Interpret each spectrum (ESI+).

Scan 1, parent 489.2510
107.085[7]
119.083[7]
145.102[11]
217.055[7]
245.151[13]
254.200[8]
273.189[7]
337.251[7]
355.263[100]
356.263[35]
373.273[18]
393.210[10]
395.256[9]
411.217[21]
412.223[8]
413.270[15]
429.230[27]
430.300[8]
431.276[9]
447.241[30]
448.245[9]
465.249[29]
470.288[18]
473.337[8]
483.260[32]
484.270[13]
Ion formula probably C24H41O8S+. A better scan would help confirm this. Eluted at 4.8 min.

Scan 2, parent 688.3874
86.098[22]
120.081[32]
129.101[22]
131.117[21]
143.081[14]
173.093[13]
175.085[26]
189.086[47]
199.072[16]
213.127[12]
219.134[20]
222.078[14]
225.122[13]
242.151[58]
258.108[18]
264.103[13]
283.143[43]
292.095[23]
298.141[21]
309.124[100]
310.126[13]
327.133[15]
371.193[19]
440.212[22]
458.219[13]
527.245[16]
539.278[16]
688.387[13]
Ion formula probably C30H54N7O11+. Eluted at 3.1 min.
Fragment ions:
120.081 = C8H10N+
131.117 = C6H15N2O+
143.081 = C6H11N2O2+
173.093 = C7H13N2O3+
175.085 = C8H9N5+•
189.086 = C7H13N2O4+
213.127 = C15H17O+
222.078 = C12H8N5+
225.122 = C9H15N5O2+•
258.108 = C10H16N3O5+
264.103 = C17H14NO2+
283.143 = C15H17N5O+•
298.141 = C14H16N7O+
309.124 = C18H17N2O3+
327.133 = C18H19N2O4+
371.193 = C16H27N4O6+
458.219 = C14H32N7O10+
527.245 = C22H35N6O9+
539.278 = C21H41N5O11+•
688.387 = C30H54N7O11+ precursor

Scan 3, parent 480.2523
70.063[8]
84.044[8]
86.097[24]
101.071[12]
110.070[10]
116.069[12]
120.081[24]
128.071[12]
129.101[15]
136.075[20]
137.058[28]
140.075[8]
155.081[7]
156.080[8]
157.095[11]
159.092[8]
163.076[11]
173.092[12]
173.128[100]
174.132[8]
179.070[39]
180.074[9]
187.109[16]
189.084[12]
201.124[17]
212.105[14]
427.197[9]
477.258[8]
Low-mass fragments fit 173.128 C8H17N2O2+, 173.092 C7H13N2O3+, 159.092 C10H11N2+, 128.071 C6H10NO2+, 120.081 C8H10N+, 101.071 C4H9N2O+, 86.097 C5H12N+, 84.044 C4H6NO+. Possible markers: 120.081 (phenylalanine immonium), 86.097 (leucine or isoleucine immonium). No confident formula. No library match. Eluted at 2.9 min.

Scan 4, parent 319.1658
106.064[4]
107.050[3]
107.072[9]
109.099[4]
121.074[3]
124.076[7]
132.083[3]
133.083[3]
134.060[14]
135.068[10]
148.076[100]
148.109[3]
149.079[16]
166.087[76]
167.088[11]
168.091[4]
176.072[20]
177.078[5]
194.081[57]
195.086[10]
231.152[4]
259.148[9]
Likely formula C17H22N2O4 ([M+H]+, ion C17H23N2O4+). Eluted at 3.8 min.
Fragment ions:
106.064 = C7H8N+
124.076 = C7H10NO+
134.060 = C8H8NO+
135.068 = C8H9NO+•
148.076 = C9H10NO+
166.087 = C9H12NO2+
176.072 = C10H10NO2+
194.081 = C10H12NO3+

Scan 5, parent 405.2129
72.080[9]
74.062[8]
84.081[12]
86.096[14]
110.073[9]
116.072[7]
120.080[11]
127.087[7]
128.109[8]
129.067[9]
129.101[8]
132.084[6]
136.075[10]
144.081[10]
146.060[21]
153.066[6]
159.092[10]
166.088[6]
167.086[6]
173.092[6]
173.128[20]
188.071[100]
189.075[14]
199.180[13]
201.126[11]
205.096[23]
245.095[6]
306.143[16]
[M+H]+ of C20H28N4O5; probably CC(C)C(N)C(=O)NC(C(=O)NC(Cc1c[nH]c2ccccc12)C(=O)O)C(C)O or a near isomer. Class: Polypeptides. Eluted at 3.0 min.
Fragment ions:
72.080 = C4H10N+
84.081 = C5H10N+
86.096 = C5H12N+
120.080 = C8H10N+
127.087 = C6H11N2O+
136.075 = C8H10NO+
144.081 = C10H10N+
146.060 = C9H8NO+
153.066 = C7H9N2O2+
159.092 = C10H11N2+
167.086 = C13H11+
173.092 = C7H13N2O3+
173.128 = C8H17N2O2+
188.071 = C11H10NO2+
199.180 = C11H23N2O+
201.126 = C12H15N3+•
205.096 = C11H13N2O2+
Structure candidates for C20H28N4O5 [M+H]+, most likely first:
CC(C)C(N)C(=O)NC(C(=O)NC(Cc1c[nH]c2ccccc12)C(=O)O)C(C)O 0.70
none of these 0.30

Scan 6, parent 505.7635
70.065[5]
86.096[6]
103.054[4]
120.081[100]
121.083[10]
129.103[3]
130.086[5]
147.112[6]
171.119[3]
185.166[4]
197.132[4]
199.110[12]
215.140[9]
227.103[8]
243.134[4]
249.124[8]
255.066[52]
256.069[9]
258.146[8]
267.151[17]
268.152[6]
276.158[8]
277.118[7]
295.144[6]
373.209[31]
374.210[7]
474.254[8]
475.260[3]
Low-mass fragments fit 147.112 C6H15N2O2+, 130.086 C6H12NO2+, 120.081 C8H10N+, 86.096 C5H12N+, 70.065 C4H8N+. Possible markers: 120.081 (phenylalanine immonium). No confident formula. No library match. Eluted at 3.3 min.

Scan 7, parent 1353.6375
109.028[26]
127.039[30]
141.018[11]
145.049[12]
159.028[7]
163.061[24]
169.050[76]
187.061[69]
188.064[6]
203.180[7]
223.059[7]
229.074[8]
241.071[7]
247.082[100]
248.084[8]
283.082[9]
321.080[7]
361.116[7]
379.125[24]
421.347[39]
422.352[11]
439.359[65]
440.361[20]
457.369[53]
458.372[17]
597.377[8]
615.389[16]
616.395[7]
Ion formula probably C63H101O31+. Class: Organooxygen compounds. Eluted at 4.3 min.
Fragment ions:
109.028 = C6H5O2+
127.039 = C6H7O3+
141.018 = C6H5O4+
145.049 = C6H9O4+
159.028 = C6H7O5+
163.061 = C6H11O5+
169.050 = C8H9O4+
187.061 = C8H11O5+
203.180 = C15H23+
241.071 = C11H13O6+
247.082 = C10H15O7+
283.082 = C13H15O7+
379.125 = C15H23O11+
421.347 = C30H45O+
439.359 = C30H47O2+
457.369 = C30H49O3+

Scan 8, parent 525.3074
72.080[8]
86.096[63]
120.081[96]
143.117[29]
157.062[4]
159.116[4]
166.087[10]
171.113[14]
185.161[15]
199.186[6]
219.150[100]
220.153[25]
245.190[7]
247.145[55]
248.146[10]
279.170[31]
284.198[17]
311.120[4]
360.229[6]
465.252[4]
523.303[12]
Likely formula C29H40N4O5 ([M+H]+, ion C29H41N4O5+). Eluted at 4.2 min.
Fragment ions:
72.080 = C4H10N+
86.096 = C5H12N+
120.081 = C8H10N+
143.117 = C7H15N2O+
171.113 = C8H15N2O2+
245.190 = C17H25O+
247.145 = C14H19N2O2+
279.170 = C15H23N2O3+
360.229 = C20H30N3O3+
Structure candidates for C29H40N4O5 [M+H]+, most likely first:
CC(C)CC(NC(=O)C(NC(=O)C(N)Cc1ccccc1)C(C)C)C(=O)NC(Cc1ccccc1)C(=O)O (in silico) 0.18
CCC(C)C(NC(=O)C(NC(=O)C(N)Cc1ccccc1)C(C)C)C(=O)NC(Cc1ccccc1)C(=O)O (in silico) 0.05
none of these 0.77

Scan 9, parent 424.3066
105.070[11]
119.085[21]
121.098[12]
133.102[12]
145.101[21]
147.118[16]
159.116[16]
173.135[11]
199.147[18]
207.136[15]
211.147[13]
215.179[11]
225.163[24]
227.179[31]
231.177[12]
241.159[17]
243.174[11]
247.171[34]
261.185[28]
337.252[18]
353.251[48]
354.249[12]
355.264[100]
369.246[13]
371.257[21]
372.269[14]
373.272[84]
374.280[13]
Ion formula probably C24H42NO5+. Eluted at 4.7 min.

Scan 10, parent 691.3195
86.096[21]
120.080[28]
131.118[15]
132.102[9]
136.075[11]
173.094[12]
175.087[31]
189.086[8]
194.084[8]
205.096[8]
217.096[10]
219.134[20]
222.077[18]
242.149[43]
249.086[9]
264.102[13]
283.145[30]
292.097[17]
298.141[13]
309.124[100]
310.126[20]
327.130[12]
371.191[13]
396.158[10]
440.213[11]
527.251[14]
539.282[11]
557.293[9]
Ion formula probably C33H47N4O12+. A better scan would help confirm this. Eluted at 3.1 min.
Fragment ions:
86.096 = C5H12N+
120.080 = C8H10N+
131.118 = C6H15N2O+
132.102 = C6H14NO2+
136.075 = C6H8N4+•
173.094 = C10H11N3+•
175.087 = C10H11N2O+
219.134 = C9H19N2O4+
242.149 = C11H20N3O3+
264.102 = C17H14NO2+
283.145 = C17H19N2O2+
292.097 = C18H14NO3+
298.141 = C13H20N3O5+
309.124 = C18H17N2O3+
327.130 = C13H19N4O6+
371.191 = C15H31O10+
440.213 = C18H34NO11+
527.251 = C27H35N4O7+

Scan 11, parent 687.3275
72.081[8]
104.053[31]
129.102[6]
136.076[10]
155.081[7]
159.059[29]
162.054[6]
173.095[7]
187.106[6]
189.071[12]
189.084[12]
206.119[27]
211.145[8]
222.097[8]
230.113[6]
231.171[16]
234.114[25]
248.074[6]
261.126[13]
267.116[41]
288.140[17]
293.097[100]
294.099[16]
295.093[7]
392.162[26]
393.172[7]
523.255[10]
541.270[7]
Low-mass fragments fit 155.081 C7H11N2O2+, 136.076 C8H10NO+, 129.102 C6H13N2O+, 72.081 C4H10N+. No confident formula. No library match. Eluted at 3.2 min.

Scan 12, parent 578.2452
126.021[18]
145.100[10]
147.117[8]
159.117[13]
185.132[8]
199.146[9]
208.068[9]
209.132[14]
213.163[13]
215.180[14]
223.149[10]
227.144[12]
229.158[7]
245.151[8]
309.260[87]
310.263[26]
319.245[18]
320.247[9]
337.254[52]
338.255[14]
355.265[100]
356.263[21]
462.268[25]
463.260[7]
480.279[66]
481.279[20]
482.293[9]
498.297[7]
Likely formula C26H43NO9S2 ([M+H]+, ion C26H44NO9S2+). Class: Steroids and steroid derivatives. Eluted at 4.1 min.
Fragment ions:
147.117 = C11H15+
159.117 = C12H15+
185.132 = C14H17+
209.132 = C16H17+
213.163 = C16H21+
215.180 = C16H23+
227.144 = C16H19O+
229.158 = C16H21O+
309.260 = C20H37S+
319.245 = C21H35S+
337.254 = C24H33O+
355.265 = C24H35O2+
356.263 = C20H38NO2S+
480.279 = C26H42NO5S+ (loss of H2O4S)
482.293 = C26H44NO5S+ (loss of O4S)
Structure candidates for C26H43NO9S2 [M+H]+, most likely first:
CC(CCC(=O)NCCS(=O)(=O)O)C1CCC2C3CCC4CC(OS(=O)(=O)O)CCC4(C)C3CC(=O)C12C (in silico) 0.15
none of these 0.85

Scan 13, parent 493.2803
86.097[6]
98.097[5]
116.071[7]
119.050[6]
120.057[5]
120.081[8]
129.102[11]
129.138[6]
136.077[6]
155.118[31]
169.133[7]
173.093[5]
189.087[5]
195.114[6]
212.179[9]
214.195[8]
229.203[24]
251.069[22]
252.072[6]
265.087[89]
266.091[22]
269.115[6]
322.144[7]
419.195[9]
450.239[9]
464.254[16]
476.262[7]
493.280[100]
Tentatively O=C1CC2NCCCNCCCCN(CCCN1)C(=O)C1c3c(cccc32)OC1c1ccc(O)cc1 or a related isomer (C28H36N4O4, [M+H]+). Eluted at 3.0 min.
Fragment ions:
86.097 = C5H12N+
98.097 = C6H12N+
116.071 = C5H10NO2+
119.050 = C8H7O+
120.081 = C8H10N+
129.102 = C6H13N2O+
155.118 = C8H15N2O+
169.133 = C9H17N2O+
173.093 = C7H13N2O3+
189.087 = C7H13N2O4+
251.069 = C16H11O3+
265.087 = C17H13O3+
322.144 = C20H20NO3+
419.195 = C25H27N2O4+ (loss of C3H10N2)
450.239 = C26H32N3O4+ (loss of C2H5N)
464.254 = C27H34N3O4+ (loss of CH3N)
493.280 = C28H37N4O4+ precursor
Structure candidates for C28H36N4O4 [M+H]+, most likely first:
O=C1C2c3cc(ccc3OC2c2ccc(O)cc2)C2CC(O)=NCCCN1CCCCNCCCN2 0.27
O=C1CC2NCCCNCCCCN(CCCN1)C(=O)C=Cc1ccc(O)c(c1)Oc1ccc2cc1 0.15
O=C1CC2NCCCNCCCCN(CCCN1)C(=O)C1c3c(cccc32)OC1c1ccc(O)cc1 0.14
none of these 0.44

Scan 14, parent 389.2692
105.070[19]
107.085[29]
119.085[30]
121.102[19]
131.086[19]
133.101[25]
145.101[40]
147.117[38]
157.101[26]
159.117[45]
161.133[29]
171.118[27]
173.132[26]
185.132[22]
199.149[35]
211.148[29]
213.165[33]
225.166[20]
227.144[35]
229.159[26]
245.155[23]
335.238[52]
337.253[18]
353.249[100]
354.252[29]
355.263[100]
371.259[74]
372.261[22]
The ion is C24H37O4+. Class: Steroids and steroid derivatives. Eluted at 4.6 min.
Fragment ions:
105.070 = C8H9+
107.085 = C8H11+
119.085 = C9H11+
121.102 = C9H13+
131.086 = C10H11+
133.101 = C10H13+
145.101 = C11H13+
147.117 = C11H15+
157.101 = C12H13+
159.117 = C12H15+
161.133 = C12H17+
171.118 = C13H15+
173.132 = C13H17+
185.132 = C14H17+
199.149 = C15H19+
211.148 = C16H19+
213.165 = C16H21+
227.144 = C16H19O+
229.159 = C16H21O+
371.259 = C24H35O3+ (loss of H2O)

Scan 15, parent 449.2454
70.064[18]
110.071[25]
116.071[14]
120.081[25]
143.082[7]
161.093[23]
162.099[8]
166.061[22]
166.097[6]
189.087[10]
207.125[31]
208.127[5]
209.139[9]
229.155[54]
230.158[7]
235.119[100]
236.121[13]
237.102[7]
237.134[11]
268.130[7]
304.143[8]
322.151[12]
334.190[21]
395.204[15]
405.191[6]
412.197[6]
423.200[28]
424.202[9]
Reads as magnesium adduct ion (MgC17H37N4O8+). Eluted at 3.5 min.

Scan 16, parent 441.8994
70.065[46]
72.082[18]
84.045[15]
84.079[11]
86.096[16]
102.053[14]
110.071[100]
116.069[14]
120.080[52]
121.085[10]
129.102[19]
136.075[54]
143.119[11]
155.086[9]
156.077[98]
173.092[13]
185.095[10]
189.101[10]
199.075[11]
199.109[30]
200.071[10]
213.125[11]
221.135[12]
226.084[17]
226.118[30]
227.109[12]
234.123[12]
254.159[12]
Low-mass fragments fit 173.092 C7H13N2O3+, 156.077 C6H10N3O2+, 136.075 C8H10NO+, 129.102 C6H13N2O+, 110.071 C5H8N3+, 84.045 C4H6NO+, 70.065 C4H8N+. Possible markers: 136.075 (tyrosine immonium), 110.071 (histidine immonium), 84.045 (glutamate or glutamine fragment). No confident formula. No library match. Eluted at 2.8 min.

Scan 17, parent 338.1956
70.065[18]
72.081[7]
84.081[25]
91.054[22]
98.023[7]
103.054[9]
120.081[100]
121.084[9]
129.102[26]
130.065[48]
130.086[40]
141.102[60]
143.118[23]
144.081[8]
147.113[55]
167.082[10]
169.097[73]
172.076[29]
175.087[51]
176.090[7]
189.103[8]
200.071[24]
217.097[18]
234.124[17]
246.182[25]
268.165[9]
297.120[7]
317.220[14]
Low-mass fragments fit 147.113 C6H15N2O2+, 144.081 C10H10N+, 143.118 C7H15N2O+, 141.102 C7H13N2O+, 130.086 C6H12NO2+, 130.065 C9H8N+, 120.081 C8H10N+, 103.054 C8H7+, 98.023 C4H4NO2+, 91.054 C7H7+, 84.081 C5H10N+, 72.081 C4H10N+, 70.065 C4H8N+. Possible markers: 130.065 (indole methylene), 120.081 (phenylalanine immonium), 91.054 (benzyl or tropylium). No confident formula. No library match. Eluted at 2.7 min.

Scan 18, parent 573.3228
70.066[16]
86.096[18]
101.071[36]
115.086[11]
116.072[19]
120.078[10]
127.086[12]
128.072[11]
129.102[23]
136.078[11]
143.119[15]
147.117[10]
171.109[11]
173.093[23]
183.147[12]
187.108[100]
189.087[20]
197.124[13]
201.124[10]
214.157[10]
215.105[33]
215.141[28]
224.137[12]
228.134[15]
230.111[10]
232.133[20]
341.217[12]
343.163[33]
Likely formula C25H44N6O9 ([M+H]+, ion C25H45N6O9+). Class: Carboxylic acids and derivatives. Eluted at 3.2 min.
Fragment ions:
70.066 = C4H8N+
86.096 = C5H12N+
101.071 = C4H9N2O+
127.086 = C6H11N2O+
129.102 = C6H13N2O+
143.119 = C7H15N2O+
147.117 = C11H15+
187.108 = C8H15N2O3+
189.087 = C7H13N2O4+
197.124 = C5H17N4O4+
201.124 = C9H17N2O3+
215.105 = C12H13N3O+•
228.134 = C10H18N3O3+
232.133 = C14H18NO2+
343.163 = C16H25NO7+•
Structure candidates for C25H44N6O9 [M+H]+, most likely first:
CC(C)CC(NC(=O)C(CCC(N)=O)NC(=O)C(NC(=O)C(N)CC(=O)O)C(C)C)C(=O)NC(C(=O)O)C(C)C (in silico) 0.07
CCC(C)C(NC(=O)C(CCC(N)=O)NC(=O)C(NC(=O)C(N)CC(=O)O)C(C)C)C(=O)NC(C(=O)O)C(C)C (in silico) 0.04
none of these 0.89

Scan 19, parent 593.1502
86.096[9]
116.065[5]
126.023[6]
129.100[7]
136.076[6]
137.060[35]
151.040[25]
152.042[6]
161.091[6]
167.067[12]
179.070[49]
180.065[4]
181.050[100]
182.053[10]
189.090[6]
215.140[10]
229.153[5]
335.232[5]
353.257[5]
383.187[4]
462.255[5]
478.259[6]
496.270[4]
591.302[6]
Ion formula probably C27H29O15+. Another ion of the same compound would help confirm this. Eluted at 3.7 min.
Fragment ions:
137.060 = C8H9O2+
151.040 = C8H7O3+
179.070 = C10H11O3+
181.050 = C9H9O4+

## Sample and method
Sample origin: Acinonyx jubatus
Instrument: maXis
Health: healthy
Material: feces
Dataset: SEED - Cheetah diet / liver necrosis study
